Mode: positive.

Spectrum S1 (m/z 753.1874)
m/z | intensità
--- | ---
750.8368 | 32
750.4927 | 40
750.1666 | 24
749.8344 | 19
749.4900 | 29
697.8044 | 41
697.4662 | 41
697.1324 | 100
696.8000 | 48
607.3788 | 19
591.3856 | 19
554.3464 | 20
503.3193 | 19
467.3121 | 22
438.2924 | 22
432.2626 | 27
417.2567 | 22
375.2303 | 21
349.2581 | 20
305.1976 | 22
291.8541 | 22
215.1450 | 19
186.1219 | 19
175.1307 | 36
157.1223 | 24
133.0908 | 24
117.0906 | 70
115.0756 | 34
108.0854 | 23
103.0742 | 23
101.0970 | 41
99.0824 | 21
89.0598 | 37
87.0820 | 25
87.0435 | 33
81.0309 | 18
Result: Fragments with one fitting formula: 157.1223 C9H17O2+, 115.0756 C6H11O2+, 89.0598 C4H9O2+, 87.0435 C4H7O2+. Possible markers: 89.0598 (polyethylene glycol unit). tR 9.4 min.

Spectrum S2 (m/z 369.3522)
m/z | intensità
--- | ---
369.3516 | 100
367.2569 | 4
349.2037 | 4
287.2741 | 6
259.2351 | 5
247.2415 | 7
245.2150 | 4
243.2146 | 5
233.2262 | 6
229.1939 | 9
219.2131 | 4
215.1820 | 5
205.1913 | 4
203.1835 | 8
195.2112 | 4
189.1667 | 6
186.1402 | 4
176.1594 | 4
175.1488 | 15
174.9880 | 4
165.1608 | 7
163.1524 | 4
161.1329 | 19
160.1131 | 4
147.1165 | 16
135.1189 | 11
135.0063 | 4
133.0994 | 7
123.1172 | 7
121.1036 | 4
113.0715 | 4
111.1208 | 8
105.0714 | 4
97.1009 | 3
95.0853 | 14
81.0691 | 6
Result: Tentatively Cholesterol, CC(C)CCCC(C)C1CCC2C3CC=C4CC(O)CCC4(C)C3CCC12C or a related isomer (C27H46O, [M+H-H2O]+). tR 9.4 min.

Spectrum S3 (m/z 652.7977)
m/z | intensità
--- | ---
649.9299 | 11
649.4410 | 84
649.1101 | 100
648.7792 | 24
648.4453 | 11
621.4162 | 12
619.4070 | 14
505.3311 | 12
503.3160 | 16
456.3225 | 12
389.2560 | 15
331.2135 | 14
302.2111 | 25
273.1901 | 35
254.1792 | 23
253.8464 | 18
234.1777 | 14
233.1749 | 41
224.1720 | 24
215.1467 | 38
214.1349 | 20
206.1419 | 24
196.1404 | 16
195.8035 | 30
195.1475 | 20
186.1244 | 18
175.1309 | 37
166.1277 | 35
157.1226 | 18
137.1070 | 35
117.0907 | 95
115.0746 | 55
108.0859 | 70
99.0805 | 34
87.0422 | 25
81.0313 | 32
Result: Fragments with one fitting formula: 157.1226 C9H17O2+, 137.1070 C8H13N2+, 117.0907 C6H13O2+, 99.0805 C6H11O+. tR 9.5 min.

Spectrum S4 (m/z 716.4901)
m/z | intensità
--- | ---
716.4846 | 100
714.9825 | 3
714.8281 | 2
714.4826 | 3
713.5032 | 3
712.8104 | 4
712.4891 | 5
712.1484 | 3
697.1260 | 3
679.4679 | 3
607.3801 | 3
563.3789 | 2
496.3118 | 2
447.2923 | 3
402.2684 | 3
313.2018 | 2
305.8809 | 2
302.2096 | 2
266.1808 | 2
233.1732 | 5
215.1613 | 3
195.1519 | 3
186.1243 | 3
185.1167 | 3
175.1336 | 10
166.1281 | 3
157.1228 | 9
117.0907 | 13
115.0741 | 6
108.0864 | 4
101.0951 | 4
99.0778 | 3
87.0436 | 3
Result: Fragments with one fitting formula: 157.1228 C9H17O2+, 117.0907 C6H13O2+, 87.0436 C4H7O2+. tR 9.5 min.

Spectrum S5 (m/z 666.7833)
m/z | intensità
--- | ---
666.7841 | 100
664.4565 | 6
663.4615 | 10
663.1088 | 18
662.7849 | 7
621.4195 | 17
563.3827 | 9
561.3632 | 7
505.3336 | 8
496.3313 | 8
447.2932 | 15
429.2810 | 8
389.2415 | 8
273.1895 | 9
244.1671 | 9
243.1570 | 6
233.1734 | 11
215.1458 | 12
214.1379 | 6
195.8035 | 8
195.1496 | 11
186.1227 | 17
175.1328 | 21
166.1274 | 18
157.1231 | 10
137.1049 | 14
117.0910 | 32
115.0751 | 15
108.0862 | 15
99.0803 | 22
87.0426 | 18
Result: Fragments with one fitting formula: 117.0910 C6H13O2+, 115.0751 C6H11O2+, 99.0803 C6H11O+. tR 9.5 min.

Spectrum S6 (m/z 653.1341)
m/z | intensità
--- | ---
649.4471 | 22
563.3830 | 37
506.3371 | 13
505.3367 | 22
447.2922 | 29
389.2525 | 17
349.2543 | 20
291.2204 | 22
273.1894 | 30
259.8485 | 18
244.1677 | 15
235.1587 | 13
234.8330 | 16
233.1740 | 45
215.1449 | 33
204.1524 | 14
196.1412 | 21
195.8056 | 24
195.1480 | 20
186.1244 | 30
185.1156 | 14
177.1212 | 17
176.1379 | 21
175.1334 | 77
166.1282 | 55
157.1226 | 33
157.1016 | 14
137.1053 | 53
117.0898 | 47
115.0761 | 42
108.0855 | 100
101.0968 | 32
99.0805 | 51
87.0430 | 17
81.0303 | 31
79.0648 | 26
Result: Fragments with one fitting formula: 157.1226 C9H17O2+, 157.1016 C12H13+, 99.0805 C6H11O+. tR 9.5 min.

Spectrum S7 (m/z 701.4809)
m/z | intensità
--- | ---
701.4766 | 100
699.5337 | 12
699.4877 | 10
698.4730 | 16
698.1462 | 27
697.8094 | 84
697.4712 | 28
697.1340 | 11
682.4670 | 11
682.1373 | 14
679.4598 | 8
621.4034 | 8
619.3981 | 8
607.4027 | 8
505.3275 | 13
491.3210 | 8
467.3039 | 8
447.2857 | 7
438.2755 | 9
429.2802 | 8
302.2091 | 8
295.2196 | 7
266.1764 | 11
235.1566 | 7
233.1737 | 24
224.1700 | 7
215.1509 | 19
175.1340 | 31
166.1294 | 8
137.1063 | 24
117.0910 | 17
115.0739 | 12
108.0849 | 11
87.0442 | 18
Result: Fragments with one fitting formula: 137.1063 C8H13N2+, 117.0910 C6H13O2+, 87.0442 C4H7O2+. tR 9.5 min.

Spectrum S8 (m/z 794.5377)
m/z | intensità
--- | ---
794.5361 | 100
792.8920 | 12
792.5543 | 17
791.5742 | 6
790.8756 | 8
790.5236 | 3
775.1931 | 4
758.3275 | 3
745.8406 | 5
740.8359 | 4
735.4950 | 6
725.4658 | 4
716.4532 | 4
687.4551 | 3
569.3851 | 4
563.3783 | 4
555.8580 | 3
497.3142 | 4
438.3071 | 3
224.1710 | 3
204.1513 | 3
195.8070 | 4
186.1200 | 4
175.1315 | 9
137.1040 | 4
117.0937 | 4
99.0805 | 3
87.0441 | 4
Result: Fragments with one fitting formula: 99.0805 C6H11O+, 87.0441 C4H7O2+. tR 9.6 min.
